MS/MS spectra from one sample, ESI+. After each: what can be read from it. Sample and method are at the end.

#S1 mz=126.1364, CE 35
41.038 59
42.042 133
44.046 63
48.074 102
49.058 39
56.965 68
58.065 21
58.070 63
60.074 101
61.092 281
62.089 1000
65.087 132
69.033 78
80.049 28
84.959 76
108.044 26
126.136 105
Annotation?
Not annotated. Observed at 1.5 min.

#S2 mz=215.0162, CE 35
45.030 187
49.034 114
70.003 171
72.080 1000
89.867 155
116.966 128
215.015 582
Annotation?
Tentative composition C6H8NaO7+. Another ion of the same compound would help confirm this. Much of the strong signal is not assigned to this ion. Observed at 1.6 min.

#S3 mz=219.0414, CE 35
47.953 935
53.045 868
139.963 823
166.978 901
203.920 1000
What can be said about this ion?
Likely inorganic or metal-containing ion. Observed at 1.6 min.

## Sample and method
Source: Homo sapiens
Acquired on: Thermo Orbitrap Fusion Lumos Tribrid
Study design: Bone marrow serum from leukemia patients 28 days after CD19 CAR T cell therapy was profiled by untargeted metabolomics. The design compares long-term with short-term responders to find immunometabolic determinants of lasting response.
Treatment: CD19 CAR T cell therapy
Method: reversed-phase positive
Time: day 28 after CAR T infusion
Material: bone marrow serum
Clinical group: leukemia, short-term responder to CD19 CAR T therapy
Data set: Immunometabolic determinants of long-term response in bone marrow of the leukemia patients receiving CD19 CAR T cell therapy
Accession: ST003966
